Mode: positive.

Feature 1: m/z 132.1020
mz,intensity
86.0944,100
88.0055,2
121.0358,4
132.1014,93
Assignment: The ion is C6H14NO2+. Eluted at 9.5 min.

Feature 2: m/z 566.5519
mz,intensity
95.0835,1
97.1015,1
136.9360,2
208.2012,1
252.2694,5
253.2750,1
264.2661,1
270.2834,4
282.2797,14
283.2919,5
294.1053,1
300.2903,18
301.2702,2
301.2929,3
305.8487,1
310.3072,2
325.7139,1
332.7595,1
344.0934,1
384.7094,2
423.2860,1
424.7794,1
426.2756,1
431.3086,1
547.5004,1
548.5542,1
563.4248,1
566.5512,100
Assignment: C36H72NO3+; most likely C36H71NO3 as [M+H]+. No structure assigned. (p = 0.80). Eluted at 9.8 min.
Candidates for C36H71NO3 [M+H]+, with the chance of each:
- CCCCCCCCCCCCCCCCCC(=O)NCCCCCCCCCCCCCCCCCC(=O)O, p=0.31
- other, p=0.69
Peaks:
- 566.5512 precursor
- 310.3072 C20H40NO+
- 301.2702 C18H37O3+
- 300.2903 C18H38NO2+
- 282.2797 C18H36NO+
- 264.2661 C18H34N+
- 252.2694 C17H34N+
- 97.1015 C7H13+

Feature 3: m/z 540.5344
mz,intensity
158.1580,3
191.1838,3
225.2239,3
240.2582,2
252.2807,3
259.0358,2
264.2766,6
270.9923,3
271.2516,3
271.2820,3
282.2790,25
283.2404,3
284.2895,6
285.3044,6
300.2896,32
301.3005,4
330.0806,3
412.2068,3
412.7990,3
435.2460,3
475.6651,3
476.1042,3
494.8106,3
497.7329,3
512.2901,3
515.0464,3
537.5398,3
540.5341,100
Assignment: Tentative composition C34H70NO3+. This scan alone may not settle the call. (p = 0.80). Eluted at 8.9 min.
Peaks:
- 540.5341 precursor
- 300.2896 C18H38NO2+
- 282.2790 C18H36NO+

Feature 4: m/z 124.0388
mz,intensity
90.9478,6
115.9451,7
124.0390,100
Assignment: Tentative composition C6H6NO2+. This scan alone may not settle the call. Eluted at 9.6 min.

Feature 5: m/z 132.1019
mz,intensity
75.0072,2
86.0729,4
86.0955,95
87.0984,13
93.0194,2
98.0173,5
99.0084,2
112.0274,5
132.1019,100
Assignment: C6H14NO2+; most likely C6H13NO2 as [M+H]+. No structure assigned. Likely class: Carboxylic acids and derivatives. This scan alone may not settle the call. (p = 0.88). Eluted at 8.9 min.
Candidates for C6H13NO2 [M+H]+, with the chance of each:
- Leucine, CC(C)CC(N)C(=O)O, p=0.23
- other, p=0.77
Peaks:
- 132.1019 precursor
- 86.0955 C5H12N+ loss of CH2O2

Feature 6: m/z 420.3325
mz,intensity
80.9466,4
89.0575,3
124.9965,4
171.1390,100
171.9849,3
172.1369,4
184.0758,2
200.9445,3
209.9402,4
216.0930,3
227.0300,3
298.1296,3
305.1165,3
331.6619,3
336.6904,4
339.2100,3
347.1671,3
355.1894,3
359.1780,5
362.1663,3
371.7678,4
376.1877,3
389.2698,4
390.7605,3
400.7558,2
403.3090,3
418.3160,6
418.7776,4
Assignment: [M+NH4]+ of C22H42O6; probably Triethylene glycol bis(2-ethylhexanoate), CCCCC(CC)C(=O)OCCOCCOCCOC(=O)C(CC)CCCC or a near isomer. (p = 0.75). Eluted at 10.0 min.
Candidates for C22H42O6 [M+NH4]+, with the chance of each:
- Triethylene glycol bis(2-ethylhexanoate), CCCCC(CC)C(=O)OCCOCCOCCOC(=O)C(CC)CCCC, p=0.43
- 2-[2-(2-octanoyloxyethoxy)ethoxy]ethyl octanoate, CCCCCCCC(=O)OCCOCCOCCOC(=O)CCCCCCC, p=0.04
- other, p=0.53
Peaks:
- 171.1390 C10H19O2+

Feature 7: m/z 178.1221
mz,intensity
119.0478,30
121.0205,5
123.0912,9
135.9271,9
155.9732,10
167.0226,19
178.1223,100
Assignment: The ion is C11H16NO+. This scan alone may not settle the call. Eluted at 9.4 min.

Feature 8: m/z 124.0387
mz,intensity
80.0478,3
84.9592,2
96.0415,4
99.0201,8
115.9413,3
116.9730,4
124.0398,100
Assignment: The ion is C6H6NO2+. This scan alone may not settle the call. Eluted at 9.1 min.

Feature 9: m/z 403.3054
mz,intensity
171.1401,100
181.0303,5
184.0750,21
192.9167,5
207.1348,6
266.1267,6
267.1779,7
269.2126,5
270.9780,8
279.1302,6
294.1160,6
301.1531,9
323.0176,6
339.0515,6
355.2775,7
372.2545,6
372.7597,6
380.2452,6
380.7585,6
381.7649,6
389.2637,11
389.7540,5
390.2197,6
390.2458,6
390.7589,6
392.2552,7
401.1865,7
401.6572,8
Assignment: Tentative composition C22H43O6+. This scan alone may not settle the call. Some main peaks are unassigned, so the spectrum may be mixed. Eluted at 10.0 min.

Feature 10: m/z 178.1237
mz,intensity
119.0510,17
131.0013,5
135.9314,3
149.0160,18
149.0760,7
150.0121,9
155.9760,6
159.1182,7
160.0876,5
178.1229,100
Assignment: The ion is C11H16NO+. This scan alone may not settle the call. Eluted at 10.0 min.

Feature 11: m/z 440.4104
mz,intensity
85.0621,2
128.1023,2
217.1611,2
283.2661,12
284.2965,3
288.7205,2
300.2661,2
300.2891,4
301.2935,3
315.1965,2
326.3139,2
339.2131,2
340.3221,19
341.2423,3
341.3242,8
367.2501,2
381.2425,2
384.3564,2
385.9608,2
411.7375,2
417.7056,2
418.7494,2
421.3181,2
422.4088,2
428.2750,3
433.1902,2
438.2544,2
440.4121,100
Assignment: Tentative composition C27H54NO3+. Eluted at 8.5 min.

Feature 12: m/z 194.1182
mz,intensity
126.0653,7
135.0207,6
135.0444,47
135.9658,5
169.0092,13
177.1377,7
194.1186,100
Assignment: Tentative composition C11H16NO2+. (p = 0.68). Eluted at 9.9 min.
Peaks:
- 194.1186 precursor
- 135.0444 C8H7O2+ loss of C3H9N

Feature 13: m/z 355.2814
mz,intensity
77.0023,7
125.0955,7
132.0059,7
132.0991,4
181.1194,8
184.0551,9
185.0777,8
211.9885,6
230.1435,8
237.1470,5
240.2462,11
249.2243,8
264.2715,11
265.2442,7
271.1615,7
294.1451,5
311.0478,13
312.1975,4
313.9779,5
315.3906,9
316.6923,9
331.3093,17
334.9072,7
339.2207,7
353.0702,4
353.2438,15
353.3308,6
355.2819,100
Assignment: Tentative composition C21H39O4+. This scan alone may not settle the call. Eluted at 9.2 min.

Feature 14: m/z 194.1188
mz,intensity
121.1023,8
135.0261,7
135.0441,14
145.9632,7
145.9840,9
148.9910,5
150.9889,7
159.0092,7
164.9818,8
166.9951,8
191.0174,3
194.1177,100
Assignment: Tentative composition C11H16NO2+. This scan alone may not settle the call. Eluted at 8.7 min.

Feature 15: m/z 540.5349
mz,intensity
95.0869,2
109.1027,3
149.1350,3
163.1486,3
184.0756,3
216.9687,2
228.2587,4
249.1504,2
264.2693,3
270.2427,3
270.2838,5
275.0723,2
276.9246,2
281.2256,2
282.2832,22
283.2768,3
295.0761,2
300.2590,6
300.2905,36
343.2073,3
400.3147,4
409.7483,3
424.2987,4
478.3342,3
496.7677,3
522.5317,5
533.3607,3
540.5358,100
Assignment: Tentative composition C34H70NO3+. Eluted at 9.9 min.

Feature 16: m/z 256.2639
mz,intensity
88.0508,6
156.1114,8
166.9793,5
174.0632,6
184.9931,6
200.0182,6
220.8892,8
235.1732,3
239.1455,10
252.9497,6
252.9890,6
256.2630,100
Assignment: The ion is C16H34NO+. This scan alone may not settle the call. Eluted at 9.4 min.

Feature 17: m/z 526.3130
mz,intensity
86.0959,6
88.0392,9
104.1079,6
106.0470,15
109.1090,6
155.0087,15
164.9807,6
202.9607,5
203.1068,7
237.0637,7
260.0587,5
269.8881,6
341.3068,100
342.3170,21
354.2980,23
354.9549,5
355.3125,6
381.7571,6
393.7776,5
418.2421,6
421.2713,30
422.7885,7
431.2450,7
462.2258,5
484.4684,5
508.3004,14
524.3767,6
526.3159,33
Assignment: Likely the lipid LPS 18:0 (C24H48NO9P, [M+H]+). (p = 0.75). Eluted at 8.4 min.
Peaks:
- 526.3159 precursor
- 508.3004 C24H47NO8P+ loss of H2O
- 421.2713 C21H42O6P+ loss of C3H7NO3
- 354.2980 C21H40NO3+ loss of C3H9O6P
- 341.3068 C21H41O3+ loss of C3H8NO6P
- 203.1068 C13H15O2+
- 155.0087 C3H8O5P+
- 104.1079 C5H14NO+
- 88.0392 C3H6NO2+
- 86.0959 C5H12N+

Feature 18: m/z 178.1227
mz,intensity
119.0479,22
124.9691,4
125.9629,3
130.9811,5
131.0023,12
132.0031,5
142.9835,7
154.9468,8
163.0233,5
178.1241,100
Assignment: Tentative composition C11H16NO+. Eluted at 8.9 min.

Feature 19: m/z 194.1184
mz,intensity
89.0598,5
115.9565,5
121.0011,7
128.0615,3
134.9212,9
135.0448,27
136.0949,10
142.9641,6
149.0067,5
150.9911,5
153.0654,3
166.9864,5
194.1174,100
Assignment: Tentative composition C11H16NO2+. This scan alone may not settle the call. Eluted at 9.3 min.

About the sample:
MS platform: maXis
Run details: run type: blank
Project: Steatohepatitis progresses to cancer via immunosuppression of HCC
